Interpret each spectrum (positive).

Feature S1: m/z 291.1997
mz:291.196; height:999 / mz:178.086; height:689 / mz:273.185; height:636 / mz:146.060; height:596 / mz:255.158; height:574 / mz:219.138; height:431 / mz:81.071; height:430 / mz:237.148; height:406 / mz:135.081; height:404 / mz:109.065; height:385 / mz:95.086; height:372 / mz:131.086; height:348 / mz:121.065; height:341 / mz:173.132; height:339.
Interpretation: Fragments with one fitting formula: 81.071 C6H9+. It comes off at 4.4 min.

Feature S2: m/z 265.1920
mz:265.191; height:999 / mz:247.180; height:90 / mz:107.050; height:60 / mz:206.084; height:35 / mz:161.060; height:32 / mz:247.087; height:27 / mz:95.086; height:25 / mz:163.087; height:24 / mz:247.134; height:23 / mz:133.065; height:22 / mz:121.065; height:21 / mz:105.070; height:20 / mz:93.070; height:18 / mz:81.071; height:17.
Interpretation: Fragments with one fitting formula: 121.065 C8H9O+, 107.050 C7H7O+, 105.070 C8H9+, 95.086 C7H11+, 93.070 C7H9+, 81.071 C6H9+. It comes off at 4.4 min.

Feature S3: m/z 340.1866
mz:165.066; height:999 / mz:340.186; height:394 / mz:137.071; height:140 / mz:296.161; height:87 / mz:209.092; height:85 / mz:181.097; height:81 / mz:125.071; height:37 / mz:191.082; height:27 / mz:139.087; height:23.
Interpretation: C16H26N3O5+; most likely C16H25N3O5 as [M+H]+. No structure assigned. This ion alone may not settle the call. It comes off at 4.5 min.
Assigned peaks: 137.071: C7H9N2O+ | 165.066: C8H9N2O2+ | 181.097: C9H13N2O2+ | 209.092: C10H13N2O3+ | 296.161: C14H22N3O4+ (C2H4O lost) | 340.186: C16H26N3O5+ precursor

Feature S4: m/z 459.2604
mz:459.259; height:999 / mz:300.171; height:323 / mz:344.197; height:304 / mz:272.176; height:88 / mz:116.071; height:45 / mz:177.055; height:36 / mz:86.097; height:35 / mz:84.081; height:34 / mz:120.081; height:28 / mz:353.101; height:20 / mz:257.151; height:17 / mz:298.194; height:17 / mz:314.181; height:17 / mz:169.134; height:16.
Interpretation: Tentative composition C24H35N4O5+. This ion alone may not settle the call. It comes off at 4.4 min.
Assigned peaks: 84.081: C5H10N+ | 86.097: C5H12N+ | 116.071: C5H10NO2+ | 120.081: C8H10N+ | 169.134: C9H17N2O+ | 177.055: C10H9O3+ | 257.151: C12H21N2O4+ | 272.176: C16H22N3O+ | 300.171: C17H22N3O2+ | 344.197: C19H26N3O3+ | 459.259: C24H35N4O5+ precursor

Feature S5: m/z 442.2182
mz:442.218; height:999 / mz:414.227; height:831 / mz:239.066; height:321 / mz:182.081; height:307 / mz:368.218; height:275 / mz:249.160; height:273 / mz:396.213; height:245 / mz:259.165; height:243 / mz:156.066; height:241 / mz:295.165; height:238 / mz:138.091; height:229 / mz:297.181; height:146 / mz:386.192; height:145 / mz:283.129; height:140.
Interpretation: Mass differences fit CH2O2 to 396.213, C2H2O3 to 368.218. It comes off at 4.5 min.

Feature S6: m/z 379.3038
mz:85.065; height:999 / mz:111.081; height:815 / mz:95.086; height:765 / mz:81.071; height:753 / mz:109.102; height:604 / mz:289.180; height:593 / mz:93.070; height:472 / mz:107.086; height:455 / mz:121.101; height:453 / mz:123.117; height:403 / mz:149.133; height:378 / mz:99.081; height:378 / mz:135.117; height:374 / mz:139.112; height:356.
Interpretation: Fragments with one fitting formula: 149.133 C11H17+, 135.117 C10H15+, 123.117 C9H15+, 121.101 C9H13+, 111.081 C7H11O+, 109.102 C8H13+, 107.086 C8H11+, 99.081 C6H11O+, 95.086 C7H11+, 93.070 C7H9+, 85.065 C5H9O+, 81.071 C6H9+. It comes off at 4.4 min.

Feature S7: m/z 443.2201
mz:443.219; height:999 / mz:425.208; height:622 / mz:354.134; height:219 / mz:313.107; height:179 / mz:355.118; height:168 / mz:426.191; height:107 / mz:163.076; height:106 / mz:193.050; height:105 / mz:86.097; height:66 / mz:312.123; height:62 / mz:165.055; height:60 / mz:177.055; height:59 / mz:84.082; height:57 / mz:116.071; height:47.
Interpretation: Fragments with one fitting formula: 116.071 C5H10NO2+, 86.097 C5H12N+, 84.082 C5H10N+. It comes off at 4.4 min.

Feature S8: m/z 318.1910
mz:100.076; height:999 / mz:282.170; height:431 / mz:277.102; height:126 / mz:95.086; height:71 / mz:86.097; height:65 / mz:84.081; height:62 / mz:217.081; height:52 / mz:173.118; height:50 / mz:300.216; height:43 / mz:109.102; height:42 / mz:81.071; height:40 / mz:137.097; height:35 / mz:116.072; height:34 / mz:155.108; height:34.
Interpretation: Mass differences fit 2 H2O to 282.170. Candidate ion formulas, none certain: C15H28NO6+ (score 0.75, explains 72%). The first would be C15H27NO6 as [M+H]+. Assuming C15H28NO6+: assigned ions: 282.170 C15H24NO4+, 173.118 C9H17O3+, 109.102 C8H13+, 100.076 C5H10NO+, 95.086 C7H11+, 86.097 C5H12N+, 84.081 C5H10N+. It comes off at 4.5 min.

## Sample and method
Organism: Mus musculus
Mass spectrometer: Q Exactive
Preparation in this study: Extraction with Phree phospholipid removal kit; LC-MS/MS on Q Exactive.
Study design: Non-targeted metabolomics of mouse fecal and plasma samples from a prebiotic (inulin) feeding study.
This injection: material: feces; extract: Phree phospholipid removal kit; treatment: inulin prebiotic
Study: Plasma and Fecal Samples
Keywords: metabolomics, plasma
